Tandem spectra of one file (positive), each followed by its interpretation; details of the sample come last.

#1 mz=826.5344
146.9807 / 8 "C2H5NaO4P+"; 621.4873 / 15; 643.4689 / 175; 767.4619 / 159 "C43H69NaO8P+ loss of C3H9N"; 823.8691 / 6; 826.5363 / 1000 "C46H78NNaO8P+ (precursor)"
Identity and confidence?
Likely formula C46H78NO8P ([M+Na]+, ion C46H78NNaO8P+). Observed at 337 s.

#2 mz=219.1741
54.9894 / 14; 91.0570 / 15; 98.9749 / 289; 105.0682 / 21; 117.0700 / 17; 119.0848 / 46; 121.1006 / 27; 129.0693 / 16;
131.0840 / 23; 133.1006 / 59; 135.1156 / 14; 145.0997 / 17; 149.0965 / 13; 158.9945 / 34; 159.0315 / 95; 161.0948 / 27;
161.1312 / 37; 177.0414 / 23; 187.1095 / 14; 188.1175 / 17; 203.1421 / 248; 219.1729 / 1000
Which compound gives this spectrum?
The ion is C15H23O+. Observed at 341 s.

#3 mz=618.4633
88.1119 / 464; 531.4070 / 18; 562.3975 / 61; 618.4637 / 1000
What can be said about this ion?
Best ion formula, uncertain: C32H68NNaO6P+. What was isolated is the M+2 isotope of that ion. Observed at 344 s.

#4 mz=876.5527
671.5120 / 7; 693.4827 / 161; 789.4659 / 5; 802.5381 / 6; 817.4746 / 136 "C47H71NaO8P+ loss of C3H9N"; 876.5493 / 1000 "C50H80NNaO8P+ (precursor)"
What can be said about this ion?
Likely formula C50H80NO8P ([M+Na]+, ion C50H80NNaO8P+). Likely class: Glycerophospholipids. A better scan would help confirm this. Observed at 347 s.

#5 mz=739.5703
146.9797 / 12; 311.2571 / 30; 312.2616 / 23; 502.4942 / 23; 542.4909 / 123 "C34H65NNaO2+ loss of C6H16NO4P"; 556.5057 / 174; 597.4885 / 42; 598.4899 / 467 "C33H70NNaO4P+ loss of C7H11NO2";
666.4873 / 75; 667.4821 / 12; 679.4402 / 12; 680.4969 / 99 "C37H72NNaO6P+ loss of C3H9N"; 725.5552 / 40 "C39H79N2NaO6P+ loss of CH2"; 726.5594 / 11; 737.2048 / 12; 739.5709 / 1000 "C40H81N2NaO6P+ (precursor)"
What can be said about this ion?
Likely the lipid SM 35:1;O2 (C40H81N2O6P, [M+Na]+). A better scan would help confirm this. Observed at 349 s.

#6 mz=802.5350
146.9814 / 8 "C2H5NaO4P+"; 184.0748 / 8 "C12H10NO+"; 597.4852 / 12; 619.4700 / 145; 743.4618 / 146 "C41H69NaO8P+ loss of C3H9N"; 799.9465 / 6; 802.5359 / 1000 "C44H78NNaO8P+ (precursor)"
Annotation?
Likely the lipid PC 36:5 (C44H78NO8P, [M+Na]+). Observed at 350 s.

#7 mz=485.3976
59.0686 / 45; 93.0687 / 18 "C7H9+"; 95.0854 / 14; 97.0615 / 22; 121.0367 / 16; 135.1174 / 76 "C10H15+"; 137.0587 / 39 "C8H9O2+"; 139.1080 / 17;
149.0595 / 153 "C9H9O2+"; 165.0900 / 420 "C10H13O2+"; 303.2999 / 57; 321.3124 / 251 "C22H41O+ loss of C10H12O2"; 467.4314 / 95; 468.4095 / 32; 485.3983 / 1000 "C32H53O3+ (precursor)"
Identity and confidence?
Best ion formula, uncertain: C32H53O3+. Observed at 361 s.

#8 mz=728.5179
86.0977 / 8; 146.9814 / 48 "C2H5NaO4P+"; 184.0723 / 6; 523.4704 / 67; 523.5272 / 9; 544.5057 / 18; 545.4553 / 81; 545.5087 / 111;
668.4978 / 26 "C36H72NNaO6P+ loss of C2H4O2"; 669.5004 / 301; 726.1801 / 7; 726.2280 / 8; 728.5282 / 1000
Annotation?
Best ion formula, uncertain: C38H76NNaO8P+. Likely class: Glycerophospholipids. A better scan would help confirm this. Observed at 364 s.

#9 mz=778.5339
146.9807 / 12 "C2H5NaO4P+"; 573.4858 / 24; 595.4684 / 154; 719.4604 / 156 "C39H69NaO8P+ loss of C3H9N"; 778.5350 / 1000 "C42H78NNaO8P+ (precursor)"
What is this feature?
Best ion formula, uncertain: C42H78NNaO8P+. Observed at 367 s.

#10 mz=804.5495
146.9813 / 10 "C2H5NaO4P+"; 184.0727 / 10; 599.5030 / 15; 621.4843 / 124; 745.4777 / 118 "C41H71NaO8P+ loss of C3H9N"; 804.5519 / 1000 "C44H80NNaO8P+ (precursor)"
What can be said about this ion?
Likely formula C44H80NO8P ([M+Na]+, ion C44H80NNaO8P+). Likely class: Glycerophospholipids. Observed at 368 s.

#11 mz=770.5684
124.9997 / 6; 162.9554 / 14; 184.0731 / 266 "C5H15NO4P+"; 711.4357 / 101; 770.5671 / 1000 "C43H81NO8P+ (precursor)"
What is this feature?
Best ion formula, uncertain: C43H81NO8P+. A better scan would help confirm this. Observed at 372 s.

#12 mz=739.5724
146.9806 / 7; 556.5048 / 204; 680.4971 / 333 "C37H72NNaO6P+ loss of C3H9N"; 737.1905 / 8; 739.5708 / 1000 "C40H81N2NaO6P+ (precursor)"
What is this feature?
Likely formula C40H81N2O6P ([M+Na]+, ion C40H81N2NaO6P+). Likely class: Sphingolipids. Observed at 374 s.

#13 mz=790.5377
605.5493 / 175 "C39H73O4+ loss of C6H4NO4P"; 649.5182 / 1000 "C43H69O4+ loss of C2H8NO4P"; 790.5388 / 613 "C45H77NO8P+ (precursor)"
Which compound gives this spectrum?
Best ion formula, uncertain: C45H77NO8P+. Likely class: Glycerophospholipids. Observed at 385 s.

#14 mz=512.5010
228.2321 / 31; 238.2518 / 63 "C16H32N+"; 256.2629 / 199 "C16H34NO+"; 266.2856 / 25; 274.2749 / 45 "C16H36NO2+"; 284.2949 / 71 "C18H38NO+"; 302.3049 / 22; 327.2882 / 26;
476.4816 / 51 "C32H62NO+ loss of 2 H2O"; 494.4913 / 829 "C32H64NO2+ loss of H2O"; 512.5029 / 1000 "C32H66NO3+ (precursor)"
What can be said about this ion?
Likely the lipid Cer 32:0;O2 (C32H65NO3, [M+H]+). Observed at 387 s.

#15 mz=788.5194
120.9664 / 5; 164.0074 / 23 "C2H8NNaO4P+"; 184.0725 / 66; 185.0766 / 20; 186.0772 / 15; 339.2889 / 8; 603.5344 / 17; 625.5185 / 34;
647.4999 / 194; 665.5070 / 10; 729.4818 / 8; 745.4758 / 111 "C41H71NaO8P+ loss of C2H5N"; 785.9828 / 9; 788.5197 / 1000 "C43H76NNaO8P+ (precursor)"
Which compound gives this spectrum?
Best ion formula, uncertain: C43H76NNaO8P+. Observed at 393 s.

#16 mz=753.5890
478.3304 / 14 "C24H49NO6P+"; 570.5215 / 171; 694.5139 / 333 "C38H74NNaO6P+ loss of C3H9N"; 753.5870 / 1000 "C41H83N2NaO6P+ (precursor)"
What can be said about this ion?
Likely the lipid SM 36:1;O2 (C41H83N2O6P, [M+Na]+). Observed at 397 s.

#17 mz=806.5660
146.9811 / 14 "C2H5NaO4P+"; 184.0724 / 12; 601.5170 / 22; 623.4989 / 135; 747.4917 / 146 "C41H73NaO8P+ loss of C3H9N"; 803.9659 / 7; 806.5660 / 1000 "C44H82NNaO8P+ (precursor)"
What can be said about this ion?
Likely the lipid PC 36:3 (C44H82NO8P, [M+Na]+). Observed at 398 s.

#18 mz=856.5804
146.9809 / 6; 184.0726 / 11; 651.5350 / 13; 673.5153 / 147; 797.5079 / 161 "C45H75NaO8P+ loss of C3H9N"; 853.8148 / 6; 856.5816 / 1000 "C48H84NNaO8P+ (precursor)"
Annotation?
Likely formula C48H84NO8P ([M+Na]+, ion C48H84NNaO8P+). Likely class: Glycerophospholipids. Observed at 399 s.

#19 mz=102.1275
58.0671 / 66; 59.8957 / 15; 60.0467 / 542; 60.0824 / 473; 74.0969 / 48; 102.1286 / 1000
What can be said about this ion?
Best ion formula, uncertain: C6H16N+. Observed at 399 s.

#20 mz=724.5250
129.0715 / 8; 133.1023 / 9; 187.1450 / 8; 203.1801 / 20 "C15H23+"; 266.2831 / 10; 269.2245 / 9; 279.2671 / 13; 361.2727 / 377 "C23H37O3+";
364.2610 / 193; 438.2946 / 11; 484.2783 / 16 "C25H43NO6P+"; 583.5084 / 75 "C39H67O3+ loss of C2H8NO4P"; 600.4956 / 18 "C38H66NO4+ loss of C3H9O3P"; 706.5110 / 22 "C41H73NO6P+ loss of H2O"; 724.5280 / 1000 "C41H75NO7P+ (precursor)"
Annotation?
A weak lead: PE O-36:5, C41H74NO7P, [M+H]+. Observed at 405 s.

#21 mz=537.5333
281.2954 / 920 "C18H37N2+"; 282.2796 / 1000 "C18H36NO+"; 299.3060 / 712 "C18H39N2O+"; 519.5253 / 74 "C34H67N2O+ loss of H2O"; 535.8102 / 40; 537.5356 / 864 "C34H69N2O2+ (precursor)"
Identity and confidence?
Tentatively N-[2-(hexadecanoylamino)ethyl]hexadecanamide, CCCCCCCCCCCCCCCC(=O)NCCNC(=O)CCCCCCCCCCCCCCC or a related isomer (C34H68N2O2, [M+H]+). Likely class: Fatty Acyls. Observed at 425 s.
Ranked candidates for C34H68N2O2 [M+H]+: N-[2-(hexadecanoylamino)ethyl]hexadecanamide, CCCCCCCCCCCCCCCC(=O)NCCNC(=O)CCCCCCCCCCCCCCC (0.45); 2-hexyl-N-[2-(2-hexyldecanoylamino)ethyl]decanamide, CCCCCCCCC(CCCCCC)C(=O)NCCNC(=O)C(CCCCCC)CCCCCCCC (0.03); none of these (0.52)

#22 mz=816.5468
146.9827 / 7; 164.0086 / 12 "C2H8NNaO4P+"; 184.0733 / 90; 185.0785 / 28; 186.0774 / 23; 187.0815 / 9; 537.5316 / 8; 538.5384 / 6;
631.5655 / 61; 633.5321 / 16; 653.5485 / 26; 675.5306 / 116 "C43H72NaO4+ loss of C2H8NO4P"; 693.5556 / 7; 757.5128 / 53; 773.5086 / 55 "C43H75NaO8P+ loss of C2H5N"; 797.5890 / 7;
816.5505 / 1000 "C45H80NNaO8P+ (precursor)"
Identity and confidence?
Best ion formula, uncertain: C45H80NNaO8P+. Likely class: Glycerophospholipids. Observed at 427 s.

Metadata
Organism or sample type: Homo sapiens
Material: cells
Treatment: oleic acid
Medium: delipidated serum DMEM
Strain: Huh7 Lok cell line
Dose: 200 uM
Method: QTOF positive mode
Genotype: GCKR knockdown
Time: 24 h
Data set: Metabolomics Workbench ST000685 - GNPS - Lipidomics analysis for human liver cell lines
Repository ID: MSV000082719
